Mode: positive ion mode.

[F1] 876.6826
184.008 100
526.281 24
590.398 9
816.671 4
Best ion formula, uncertain: C52H95NO7P+. A better scan would help confirm this. Confidence 0.75. It comes off at 1421 s.
Annotated peaks: 590.398: C34H57NO5P+

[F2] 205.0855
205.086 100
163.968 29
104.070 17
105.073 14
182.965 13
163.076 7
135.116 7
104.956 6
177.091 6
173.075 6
Best ion formula, uncertain: C12H13O3+. A better scan would help confirm this. It comes off at 1481 s.

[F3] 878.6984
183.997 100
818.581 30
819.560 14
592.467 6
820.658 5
Best ion formula, uncertain: C52H97NO7P+. A better scan would help confirm this. Much of the strong signal is not assigned to this ion. It comes off at 1437 s.

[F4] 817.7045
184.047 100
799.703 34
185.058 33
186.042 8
Best ion formula, uncertain: C47H96N2O6P+. The selected precursor is its M+2 isotope peak. It comes off at 1459 s.

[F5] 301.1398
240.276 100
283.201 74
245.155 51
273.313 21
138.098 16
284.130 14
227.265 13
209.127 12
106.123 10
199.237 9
Ion formula C16H22NaO4+; adduct and structure open. Another ion of the same compound would help confirm this. It comes off at 1444 s.

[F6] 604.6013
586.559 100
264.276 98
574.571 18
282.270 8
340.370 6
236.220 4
Ion formula C40H78NO2+; adduct and structure open. A better scan would help confirm this. Much of the strong signal is not assigned to this ion. It comes off at 1466 s.

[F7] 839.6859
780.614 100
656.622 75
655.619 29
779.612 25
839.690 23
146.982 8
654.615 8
Best ion formula, uncertain: C47H95N2NaO6P+. The selected precursor is its M+2 isotope peak. It comes off at 1454 s.

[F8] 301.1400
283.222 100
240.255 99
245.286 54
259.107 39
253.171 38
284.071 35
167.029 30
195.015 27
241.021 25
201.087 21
Ion formula C16H22NaO4+; adduct and structure open. Another ion of the same compound would help confirm this. Much of the strong signal is not assigned to this ion. It comes off at 1417 s.

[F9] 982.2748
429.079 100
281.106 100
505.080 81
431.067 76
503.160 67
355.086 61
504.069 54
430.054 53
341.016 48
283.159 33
Likely siloxane background ion. A better scan would help confirm this. Confidence 0.93. It comes off at 1470 s.

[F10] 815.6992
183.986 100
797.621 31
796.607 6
Best ion formula, uncertain: C47H96N2O6P+. A better scan would help confirm this. It comes off at 1444 s.

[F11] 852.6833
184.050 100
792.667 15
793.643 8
Best ion formula, uncertain: C50H95NO7P+. A better scan would help confirm this. Confidence 0.79. It comes off at 1432 s.

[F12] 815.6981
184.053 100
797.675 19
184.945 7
Best ion formula, uncertain: C47H96N2O6P+. Confidence 0.80. It comes off at 1418 s.

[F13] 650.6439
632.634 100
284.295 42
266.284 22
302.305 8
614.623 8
Tentatively the lipid Cer 42:1;O2 (C42H83NO3, [M+H]+). Confidence 0.67. It comes off at 1481 s.
Annotated peaks: 266.284: C18H36N+ | 284.295: C18H38NO+ | 302.305: C18H40NO2+ | 614.623: C42H80NO+ | 632.634: C42H82NO2+

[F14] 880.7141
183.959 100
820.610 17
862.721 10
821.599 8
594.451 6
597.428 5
Best ion formula, uncertain: C52H99NO7P+. A better scan would help confirm this. It comes off at 1488 s.

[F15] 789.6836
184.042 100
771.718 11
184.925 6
Best ion formula, uncertain: C45H94N2O6P+. A better scan would help confirm this. It comes off at 1424 s.

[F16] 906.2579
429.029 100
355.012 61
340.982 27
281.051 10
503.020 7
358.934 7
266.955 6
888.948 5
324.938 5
Likely siloxane background ion. A better scan would help confirm this. Confidence 0.93. It comes off at 1439 s.

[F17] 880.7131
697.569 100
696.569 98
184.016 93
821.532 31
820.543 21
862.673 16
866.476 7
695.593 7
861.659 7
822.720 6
Best ion formula, uncertain: C52H99NO7P+. Confidence 0.59. It comes off at 1455 s.
Annotated peaks: 184.016: C7H7NO3P+ | 695.593: C39H84O7P+ | 696.569: C41H79NO5P+

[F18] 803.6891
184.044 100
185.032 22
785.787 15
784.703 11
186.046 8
Best ion formula, uncertain: C46H94N2O6P+. The selected precursor is its M+2 isotope peak. Confidence 0.65. It comes off at 1430 s.

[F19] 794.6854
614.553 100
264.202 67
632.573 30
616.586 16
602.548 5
Ion formula C48H92NO7+; adduct and structure open. A better scan would help confirm this. It comes off at 1463 s.

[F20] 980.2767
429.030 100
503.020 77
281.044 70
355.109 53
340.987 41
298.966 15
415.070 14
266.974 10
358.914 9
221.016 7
Likely formula C45H51NO22 ([M+Na]+, ion C45H51NNaO22+). A better scan would help confirm this. Confidence 0.77. It comes off at 1470 s.
Annotated peaks: 281.044: C16H9O5+ | 340.987: C8H7NO14+• | 355.109: C25H16NaO+ | 415.070: C11H20NaO15+

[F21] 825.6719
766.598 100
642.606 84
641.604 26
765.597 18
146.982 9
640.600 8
Tentatively the lipid SM 41:1;O2 (C46H93N2O6P, [M+Na]+). The selected precursor is its M+2 isotope peak. Confidence 0.65. It comes off at 1424 s.

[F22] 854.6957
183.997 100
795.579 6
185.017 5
Best ion formula, uncertain: C50H97NO7P+. A better scan would help confirm this. Much of the strong signal is not assigned to this ion. It comes off at 1438 s.

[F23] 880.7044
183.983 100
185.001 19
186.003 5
Best ion formula, uncertain: C52H97NO7P+. The selected precursor is its M+2 isotope peak. It comes off at 1431 s.

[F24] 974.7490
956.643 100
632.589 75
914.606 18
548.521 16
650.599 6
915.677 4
Best ion formula, uncertain: C54H104NO13+. A better scan would help confirm this. Much of the strong signal is not assigned to this ion. It comes off at 1437 s.

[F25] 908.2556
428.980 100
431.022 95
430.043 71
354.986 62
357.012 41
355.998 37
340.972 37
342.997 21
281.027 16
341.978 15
Likely siloxane background ion. A better scan would help confirm this. Confidence 0.93. It comes off at 1439 s.

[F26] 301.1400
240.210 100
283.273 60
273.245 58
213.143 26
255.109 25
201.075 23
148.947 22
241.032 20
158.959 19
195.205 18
Best ion formula, uncertain: C16H22NaO4+. A better scan would help confirm this. Much of the strong signal is not assigned to this ion. It comes off at 1488 s.

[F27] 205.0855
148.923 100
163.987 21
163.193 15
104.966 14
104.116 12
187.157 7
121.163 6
Best ion formula, uncertain: C12H13O3+. A better scan would help confirm this. Much of the strong signal is not assigned to this ion. It comes off at 1425 s.

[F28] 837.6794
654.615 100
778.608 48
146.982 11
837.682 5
Probably SM 42:1;O2, C47H95N2O6P, as [M+Na]+. Confidence 0.83. It comes off at 1459 s.
Annotated peaks: 146.982: C2H5NaO4P+ | 778.608: C44H86NNaO6P+ | 837.682: C47H95N2NaO6P+ precursor

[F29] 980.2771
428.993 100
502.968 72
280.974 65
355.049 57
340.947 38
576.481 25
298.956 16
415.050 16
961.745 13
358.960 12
Likely formula C45H51NO22 ([M+Na]+, ion C45H51NNaO22+). A better scan would help confirm this. Confidence 0.93. It comes off at 1491 s.
Annotated peaks: 280.974: C5H6NaO12+ | 340.947: C4H5O18+ | 355.049: C9H16NaO13+ | 358.960: C7H5NO16+• | 428.993: C15H9O15+ | 502.968: C12H9NO21+•

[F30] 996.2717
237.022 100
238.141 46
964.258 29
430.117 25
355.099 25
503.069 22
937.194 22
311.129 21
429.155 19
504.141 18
Likely siloxane background ion. A better scan would help confirm this. Confidence 0.93. It comes off at 1422 s.

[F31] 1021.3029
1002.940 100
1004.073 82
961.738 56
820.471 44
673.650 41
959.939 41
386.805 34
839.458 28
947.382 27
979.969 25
Best ion formula, uncertain: C47H54N2NaO22+. Another ion of the same compound would help confirm this. Much of the strong signal is not assigned to this ion. It comes off at 1479 s.

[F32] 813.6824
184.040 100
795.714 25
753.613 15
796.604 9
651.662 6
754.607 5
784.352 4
Likely formula C47H93N2O6P ([M+H]+, ion C47H94N2O6P+). A better scan would help confirm this. Confidence 0.77. It comes off at 1423 s.
Annotated peaks: 184.040: C11H6NO2+ | 651.662: C43H87O3+ | 753.613: C45H86O6P+ | 754.607: C44H85NO6P+

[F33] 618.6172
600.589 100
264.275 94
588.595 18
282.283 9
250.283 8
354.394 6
Ion formula C41H80NO2+; adduct and structure open. A better scan would help confirm this. Much of the strong signal is not assigned to this ion. It comes off at 1490 s.

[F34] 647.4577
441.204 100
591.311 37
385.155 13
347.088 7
Ion formula C42H64O3P+; adduct and structure open. A better scan would help confirm this. Much of the strong signal is not assigned to this ion. It comes off at 1474 s.

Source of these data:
Sample origin: Homo sapiens
Instrument: LTQ Velos ETD
Study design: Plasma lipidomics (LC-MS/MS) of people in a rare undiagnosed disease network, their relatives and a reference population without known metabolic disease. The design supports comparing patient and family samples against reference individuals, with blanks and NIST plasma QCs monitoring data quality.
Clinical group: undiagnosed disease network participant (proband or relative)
Material: blood plasma
Method: LC-MS/MS lipidomics positive mode
Dataset: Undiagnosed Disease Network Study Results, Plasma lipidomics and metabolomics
